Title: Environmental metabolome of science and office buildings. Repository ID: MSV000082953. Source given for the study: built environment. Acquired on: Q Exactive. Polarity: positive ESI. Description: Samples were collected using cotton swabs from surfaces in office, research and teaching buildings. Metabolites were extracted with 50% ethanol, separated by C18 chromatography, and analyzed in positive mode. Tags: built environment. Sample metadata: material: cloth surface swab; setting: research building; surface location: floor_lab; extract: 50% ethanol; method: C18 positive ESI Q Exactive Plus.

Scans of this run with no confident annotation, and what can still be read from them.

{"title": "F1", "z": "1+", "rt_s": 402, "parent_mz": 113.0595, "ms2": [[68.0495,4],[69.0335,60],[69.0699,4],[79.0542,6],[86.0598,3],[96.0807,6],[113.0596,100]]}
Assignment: Tentatively (Hydroxyethyl)methacrylate, C=C(C)C(=O)OCCO (C6H10O3, [M+H-H2O]+).
Chance of each structure for C6H10O3 [M+H-H2O]+: (Hydroxyethyl)methacrylate, C=C(C)C(=O)OCCO (67%) | something else (33%)
Annotated peaks: m/z 69.0335 C4H5O+ (loss of C2H4O) | m/z 69.0699 C5H9+ (loss of CO2) | m/z 113.0596 C6H9O2+ (precursor)

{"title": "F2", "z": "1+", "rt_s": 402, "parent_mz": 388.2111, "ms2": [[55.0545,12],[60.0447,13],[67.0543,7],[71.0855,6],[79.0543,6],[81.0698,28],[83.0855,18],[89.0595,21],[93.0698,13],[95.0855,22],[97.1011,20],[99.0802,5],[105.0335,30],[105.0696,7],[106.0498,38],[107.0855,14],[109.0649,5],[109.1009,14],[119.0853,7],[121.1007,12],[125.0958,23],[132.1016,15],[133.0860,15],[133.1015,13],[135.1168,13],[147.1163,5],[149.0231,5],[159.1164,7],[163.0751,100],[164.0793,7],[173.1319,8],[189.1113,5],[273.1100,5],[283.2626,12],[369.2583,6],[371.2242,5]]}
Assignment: Composition C22H30NO5+; not identified further. This scan alone may not settle the call.
Annotated peaks: m/z 55.0545 C4H7+ | m/z 67.0543 C5H7+ | m/z 71.0855 C5H11+ | m/z 79.0543 C6H7+ | m/z 81.0698 C6H9+ | m/z 83.0855 C6H11+ | m/z 93.0698 C7H9+ | m/z 95.0855 C7H11+ | m/z 97.1011 C7H13+ | m/z 99.0802 C6H11O+ | m/z 105.0335 C7H5O+ | m/z 105.0696 C8H9+ | m/z 107.0855 C8H11+ | m/z 109.0649 C7H9O+ | m/z 109.1009 C8H13+ | m/z 119.0853 C9H11+ | m/z 121.1007 C9H13+ | m/z 125.0958 C8H13O+ | m/z 133.1015 C10H13+ | m/z 135.1168 C10H15+ | m/z 147.1163 C11H15+ | m/z 149.0231 C8H5O3+ | m/z 159.1164 C12H15+ | m/z 163.0751 C10H11O2+ | m/z 173.1319 C13H17+ | m/z 189.1113 C9H17O4+

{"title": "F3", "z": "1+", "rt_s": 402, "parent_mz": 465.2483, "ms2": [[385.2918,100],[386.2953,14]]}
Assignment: Likely formula C20H42O8S ([M+Na]+, ion C20H42NaO8S+). This scan alone may not settle the call.
Chance of each structure for C20H42O8S [M+Na]+: CCCCCCCCCCCCOCCOCCOCCOCCOS(=O)(=O)O (17%) | something else (83%)
Annotated peaks: m/z 385.2918 C20H42NaO5+ (loss of SO3)

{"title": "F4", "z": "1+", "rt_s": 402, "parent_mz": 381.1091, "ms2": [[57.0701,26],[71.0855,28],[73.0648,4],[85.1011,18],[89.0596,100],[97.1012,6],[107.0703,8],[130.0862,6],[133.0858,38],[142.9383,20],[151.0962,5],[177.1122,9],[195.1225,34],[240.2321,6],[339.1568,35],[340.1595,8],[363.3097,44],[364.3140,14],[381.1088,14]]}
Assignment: Small ions: 133.0858 C6H13O3+, 130.0862 C6H12NO2+, 107.0703 C4H11O3+, 97.1012 C7H13+, 89.0596 C4H9O2+, 85.1011 C6H13+, 71.0855 C5H11+, 57.0701 C4H9+. Commonly read as 133.0858 (polyethylene glycol unit), 89.0596 (polyethylene glycol unit), though other structures fit.

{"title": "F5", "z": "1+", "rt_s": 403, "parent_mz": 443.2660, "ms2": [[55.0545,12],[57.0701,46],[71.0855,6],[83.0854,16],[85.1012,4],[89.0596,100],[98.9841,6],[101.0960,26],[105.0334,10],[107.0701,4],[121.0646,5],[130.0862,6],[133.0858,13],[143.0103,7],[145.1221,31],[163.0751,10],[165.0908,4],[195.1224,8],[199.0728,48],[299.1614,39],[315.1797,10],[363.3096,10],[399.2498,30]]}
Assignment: Tentatively CCCCCCCCCCCCOCCOCCOCCOCCOS(=O)(=O)O or a related isomer (C20H42O8S, [M+H]+). This scan alone may not settle the call.
Chance of each structure for C20H42O8S [M+H]+: CCCCCCCCCCCCOCCOCCOCCOCCOS(=O)(=O)O (62%) | something else (38%)
Annotated peaks: m/z 55.0545 C4H7+ | m/z 57.0701 C4H9+ | m/z 71.0855 C5H11+ | m/z 83.0854 C6H11+ | m/z 85.1012 C6H13+ | m/z 89.0596 C4H9O2+ | m/z 101.0960 C6H13O+ | m/z 105.0334 C7H5O+ | m/z 107.0701 C4H11O3+ | m/z 121.0646 C8H9O+ | m/z 133.0858 C6H13O3+ | m/z 145.1221 C8H17O2+ | m/z 163.0751 C10H11O2+ | m/z 165.0908 C10H13O2+ | m/z 195.1224 C8H19O5+ | m/z 363.3096 C20H43O5+ (loss of SO3)

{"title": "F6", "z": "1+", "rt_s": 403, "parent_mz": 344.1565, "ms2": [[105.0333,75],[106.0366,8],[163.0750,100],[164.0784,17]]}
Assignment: Tentatively Di(propylene glycol) dibenzoate, CC(COCC(C)OC(=O)c1ccccc1)OC(=O)c1ccccc1 (C20H22O5, [M+H]+). What was isolated is the M+1 isotope of that ion.

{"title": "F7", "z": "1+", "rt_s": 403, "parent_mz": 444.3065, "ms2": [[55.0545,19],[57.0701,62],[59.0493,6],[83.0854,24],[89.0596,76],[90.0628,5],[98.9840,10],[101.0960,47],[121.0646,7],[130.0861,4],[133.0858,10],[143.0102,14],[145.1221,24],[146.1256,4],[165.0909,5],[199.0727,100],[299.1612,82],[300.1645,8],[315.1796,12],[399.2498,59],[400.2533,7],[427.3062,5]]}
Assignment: Best ion formula, uncertain: C20H47NO7P+.
Annotated peaks: m/z 55.0545 C4H7+ | m/z 57.0701 C4H9+ | m/z 59.0493 C3H7O+ | m/z 83.0854 C6H11+ | m/z 89.0596 C4H9O2+ | m/z 98.9840 H4O4P+ | m/z 101.0960 C6H13O+ | m/z 121.0646 C8H9O+ | m/z 133.0858 C6H13O3+ | m/z 143.0102 C2H8O5P+ | m/z 145.1221 C8H17O2+ | m/z 165.0909 C10H13O2+ | m/z 199.0727 C6H16O5P+ | m/z 299.1612 C12H28O6P+ | m/z 399.2498 C18H40O7P+ (loss of C2H7N)

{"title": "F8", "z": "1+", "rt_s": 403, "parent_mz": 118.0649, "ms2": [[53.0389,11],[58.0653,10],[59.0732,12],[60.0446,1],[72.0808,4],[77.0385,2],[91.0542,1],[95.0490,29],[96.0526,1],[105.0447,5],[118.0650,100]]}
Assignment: Composition C8H8N+; not identified further.
